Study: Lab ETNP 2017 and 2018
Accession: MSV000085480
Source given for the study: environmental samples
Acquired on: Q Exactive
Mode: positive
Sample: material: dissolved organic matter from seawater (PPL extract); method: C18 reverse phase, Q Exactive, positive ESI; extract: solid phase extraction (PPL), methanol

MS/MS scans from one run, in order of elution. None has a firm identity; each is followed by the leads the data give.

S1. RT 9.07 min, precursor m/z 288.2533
288.2534 100 precursor
116.0706 56 C5H10NO2+
102.0550 20 C4H8NO2+
270.2436 4 C16H32NO2+ (H2O lost)
210.2211 3 C14H28N+ (C2H6O3 lost)
Result: [M+H]+ of C16H33NO3; a weak lead is 2-(dodecylamino)-3-hydroxybutanoic acid, CCCCCCCCCCCCNC(C(=O)O)C(C)O or something close to it.
Ranked candidates for C16H33NO3 [M+H]+: 0.59 2-(dodecylamino)-3-hydroxybutanoic acid, CCCCCCCCCCCCNC(C(=O)O)C(C)O; 0.41 none of these

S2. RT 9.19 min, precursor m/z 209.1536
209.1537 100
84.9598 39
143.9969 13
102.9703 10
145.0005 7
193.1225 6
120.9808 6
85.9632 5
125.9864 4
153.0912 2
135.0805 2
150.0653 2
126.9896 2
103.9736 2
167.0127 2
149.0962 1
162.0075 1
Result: Ion formula C13H21O2+; adduct and structure open. This scan alone may not settle the call.

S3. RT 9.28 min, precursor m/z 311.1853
209.1174 100 C12H17O3+
237.1123 82 C13H17O4+ (C4H10O lost)
255.1233 13 C13H19O5+ (C4H8 lost)
153.0548 10 C8H9O3+
293.1744 7 C17H25O4+ (H2O lost)
311.1852 6 precursor
111.0441 6 C6H7O2+
191.1058 4
123.0418 4
181.0495 3
181.1228 3
Result: C17H27O5+; most likely C17H26O5 as [M+H]+. No structure assigned.

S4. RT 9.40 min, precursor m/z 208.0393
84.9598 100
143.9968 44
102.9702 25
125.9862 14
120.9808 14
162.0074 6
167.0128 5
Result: Probably not a sample metabolite as such: calcium adduct ion, CaC7H10N3O2+.

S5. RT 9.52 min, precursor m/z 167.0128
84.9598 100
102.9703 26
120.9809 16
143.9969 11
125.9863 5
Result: Likely inorganic or metal-containing ion.

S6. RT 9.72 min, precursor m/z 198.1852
198.1853 100 precursor
91.0543 17 C7H7+
86.0602 15 C4H8NO+
115.9644 8
133.9757 4
151.9789 2
181.1014 1
144.9651 1
133.9659 1
128.1074 1 C7H14NO+ (C5H10 lost)
156.9911 1
98.0604 1
Result: [M+H]+ of C12H23NO; best candidate, uncertain: N-Octyl-2-pyrrolidone, CCCCCCCCN1CCCC1=O.
Ranked candidates for C12H23NO [M+H]+: 0.68 N-Octyl-2-pyrrolidone, CCCCCCCCN1CCCC1=O; 0.04 N-octylbut-2-enamide, CC=CC(=O)NCCCCCCCC; 0.28 none of these

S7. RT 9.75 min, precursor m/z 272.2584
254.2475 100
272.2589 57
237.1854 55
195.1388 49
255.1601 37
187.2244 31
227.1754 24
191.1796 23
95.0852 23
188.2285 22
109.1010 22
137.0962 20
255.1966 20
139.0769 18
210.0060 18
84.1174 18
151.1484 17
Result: Ion formula C16H34NO2+; adduct and structure open.

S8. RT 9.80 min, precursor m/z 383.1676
121.0624 100 C6H10NaO+
137.0574 65 C6H10NaO2+
123.0416 60 C5H8NaO2+
135.0780 28 C7H12NaO+
164.0809 28
253.1048 12 C11H18NaO5+
179.0679 12 C8H12NaO3+
383.1687 11 precursor
151.0731 8 C7H12NaO2+
178.0963 7
163.0734 4 C8H12NaO2+
165.0527 3
195.0996 3
Result: Tentative composition C17H28NaO8+. This scan alone may not settle the call.

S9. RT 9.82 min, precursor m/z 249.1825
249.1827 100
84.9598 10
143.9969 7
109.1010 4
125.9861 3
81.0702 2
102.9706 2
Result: Ion formula C14H26NaO2+; adduct and structure open. This ion alone may not settle the call.

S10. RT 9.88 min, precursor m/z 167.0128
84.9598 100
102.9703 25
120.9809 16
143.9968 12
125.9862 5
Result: Likely inorganic or metal-containing ion.

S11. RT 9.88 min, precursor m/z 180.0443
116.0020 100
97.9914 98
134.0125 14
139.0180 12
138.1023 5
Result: Probably not a sample metabolite as such: calcium adduct ion, CaC6H10N3O+.

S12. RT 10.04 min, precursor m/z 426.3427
89.0599 100 C4H9O2+
133.0860 55 C6H13O3+
409.3164 24 C21H45O7+ (NH3 lost)
85.1013 22 C6H13+
283.1748 15 C12H27O7+
177.1124 13 C8H17O4+
215.2011 12 C13H27O2+
127.1482 8 C9H19+
107.0703 5 C4H11O3+
85.8675 3
222.8784 3
Result: [M+NH4]+ of C21H44O7; best candidate, uncertain: CCCCCCCCCOCCOCCOCCOCCOCCOCCO.
Ranked candidates for C21H44O7 [M+NH4]+: 0.65 CCCCCCCCCOCCOCCOCCOCCOCCOCCO; 0.35 none of these

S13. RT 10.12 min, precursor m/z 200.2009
200.2012 100 precursor
88.0759 11 C4H10NO+
102.0915 7 C5H12NO+ (C7H14 lost)
128.9510 3
146.9622 3
116.1072 3 C6H14NO+ (C6H12 lost)
117.9595 3
116.1435 3 C7H18N+ (C5H8O lost)
158.9621 2
135.9702 2
135.9455 2
88.9686 1
159.1577 1
85.1013 1 C6H13+
130.1227 1 C7H16NO+ (C5H10 lost)
90.9767 1
83.0860 1 C6H11+
90.9482 1
169.9768 1
146.9717 1
125.9620 1
Result: [M+H]+ of C12H25NO; probably Dodecanamide, CCCCCCCCCCCC(N)=O or a near isomer. This scan alone may not settle the call.
Ranked candidates for C12H25NO [M+H]+: 0.78 Dodecanamide, CCCCCCCCCCCC(N)=O; 0.22 none of these

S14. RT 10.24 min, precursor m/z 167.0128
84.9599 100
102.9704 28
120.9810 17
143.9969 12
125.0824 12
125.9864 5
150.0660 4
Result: Likely inorganic or metal-containing ion.

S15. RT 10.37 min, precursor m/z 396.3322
89.0599 100 C4H9O2+
133.0861 49 C6H13O3+
379.3058 30 C20H43O6+ (NH3 lost)
85.1014 25 C6H13+
239.1492 19 C10H23O6+
177.1121 12 C8H17O4+
229.2164 6
107.0705 4
273.2430 4
Result: [M+NH4]+ of C20H42O6; a weak lead is 2-[2-[2-[2-(2-decoxyethoxy)ethoxy]ethoxy]ethoxy]ethanol, CCCCCCCCCCOCCOCCOCCOCCOCCO or something close to it.
Ranked candidates for C20H42O6 [M+NH4]+: 0.51 2-[2-[2-[2-(2-decoxyethoxy)ethoxy]ethoxy]ethoxy]ethanol, CCCCCCCCCCOCCOCCOCCOCCOCCO; 0.06 CCCCC(C)CCCCOCCOCCOCCOCCOCCO; 0.05 CCCCCCC(C)CCOCCOCCOCCOCCOCCO; 0.04 CC(C)CCCCCCCOCCOCCOCCOCCOCCO; 0.04 CCCCCC(C)CCCOCCOCCOCCOCCOCCO; 0.30 none of these

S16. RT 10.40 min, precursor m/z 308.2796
89.0599 100
151.0967 74 C6H15O4+
85.1014 28 C6H13+
133.0860 25
291.2528 24 C16H35O4+ (NH3 lost)
107.0703 5 C4H11O3+
220.9056 5
130.0498 3
117.9877 3
103.1322 3
141.1632 3
Result: [M+NH4]+ of C16H34O4; a weak lead is 2-[2-(2-decoxyethoxy)ethoxy]ethanol, CCCCCCCCCCOCCOCCOCCO or something close to it.
Ranked candidates for C16H34O4 [M+NH4]+: 0.56 2-[2-(2-decoxyethoxy)ethoxy]ethanol, CCCCCCCCCCOCCOCCOCCO; 0.11 2-[2-[2-(8-methylnonoxy)ethoxy]ethoxy]ethanol, CC(C)CCCCCCCOCCOCCOCCO; 0.33 none of these

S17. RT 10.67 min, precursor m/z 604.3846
177.1276 100 C12H17O+ from *Cc1cc(C)c(O)c(C(C)(C)C)c1
263.1645 67 C16H23O3+ from *CCOC(=O)CCc1cc(C)c(O)c(C(C)(C)C)c1
207.1018 63 C12H15O3+
87.0442 32 C4H7O2+
121.0649 16 C8H9O+
163.0755 11 C10H11O2+
219.1384 8 C14H19O2+ from *C(=O)CCc1cc(C)c(O)c(C(C)(C)C)c1
Result: [M+NH4]+ of C34H50O8, probably Cc1cc(CCC(=O)OCCOCCOCCOC(=O)CCc2cc(C)c(O)c(C(C)(C)C)c2)cc(C(C)(C)C)c1O.
Ranked candidates for C34H50O8 [M+NH4]+: 0.85 Cc1cc(CCC(=O)OCCOCCOCCOC(=O)CCc2cc(C)c(O)c(C(C)(C)C)c2)cc(C(C)(C)C)c1O; 0.15 none of these

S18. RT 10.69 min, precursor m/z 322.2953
89.0598 100
151.0966 78 C6H15O4+
133.0860 23
305.2688 21 C17H37O4+ (NH3 lost)
85.1013 19 C6H13+
107.0704 8 C4H11O3+
Result: [M+NH4]+ of C17H36O4; a weak lead is 2-[2-(2-undecoxyethoxy)ethoxy]ethanol, CCCCCCCCCCCOCCOCCOCCO or something close to it. Class: Organooxygen compounds.
Ranked candidates for C17H36O4 [M+NH4]+: 0.69 2-[2-(2-undecoxyethoxy)ethoxy]ethanol, CCCCCCCCCCCOCCOCCOCCO; 0.07 2-[2-[2-(9-methyldecoxy)ethoxy]ethoxy]ethanol, CC(C)CCCCCCCCOCCOCCOCCO; 0.24 none of these

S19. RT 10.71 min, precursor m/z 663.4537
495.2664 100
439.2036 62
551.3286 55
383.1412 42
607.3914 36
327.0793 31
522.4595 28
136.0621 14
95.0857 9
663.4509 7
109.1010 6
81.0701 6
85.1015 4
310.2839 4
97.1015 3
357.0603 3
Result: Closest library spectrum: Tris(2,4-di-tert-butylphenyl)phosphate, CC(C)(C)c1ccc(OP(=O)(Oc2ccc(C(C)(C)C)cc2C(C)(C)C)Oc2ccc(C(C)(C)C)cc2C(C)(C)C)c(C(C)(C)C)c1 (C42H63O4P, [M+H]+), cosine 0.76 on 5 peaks; too weak to name it. Losses from the precursor: C4H8 to 607.3914. Low-mass fragments fit 136.0621 C5H6N5+, 109.1010 C8H13+, 95.0857 C7H11+, 81.0701 C6H9+.

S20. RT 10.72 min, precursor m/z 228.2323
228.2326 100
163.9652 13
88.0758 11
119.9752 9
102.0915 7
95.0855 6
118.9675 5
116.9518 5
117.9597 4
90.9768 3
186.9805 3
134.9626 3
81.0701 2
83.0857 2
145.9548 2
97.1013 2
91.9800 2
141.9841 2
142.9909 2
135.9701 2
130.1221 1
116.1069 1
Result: Ion formula C14H30NO+; adduct and structure open.

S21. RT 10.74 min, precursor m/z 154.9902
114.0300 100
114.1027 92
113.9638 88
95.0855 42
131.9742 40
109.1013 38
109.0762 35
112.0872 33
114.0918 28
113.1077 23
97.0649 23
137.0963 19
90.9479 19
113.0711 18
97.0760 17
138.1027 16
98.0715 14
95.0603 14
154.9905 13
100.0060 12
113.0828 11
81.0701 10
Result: No annotation.

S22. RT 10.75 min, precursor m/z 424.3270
89.0598 100 C4H9O2+
133.0860 61 C6H13O3+
379.3059 37 C20H43O6+ (CH3NO lost)
239.1492 31 C10H23O6+
85.1013 24 C6H13+
177.1126 11 C8H17O4+
424.3264 6 precursor
195.1231 5 C8H19O5+
229.2171 5 C14H29O2+
151.0968 4 C6H15O4+
141.1636 3
273.2435 3
117.0914 3
Result: Tentative composition C21H46NO7+.
Ranked candidates for C21H42O7 [M+NH4]+: 0.13 CCCCCCCCCCOCCOCCOCCOCCOCCOC=O (in silico); 0.87 none of these
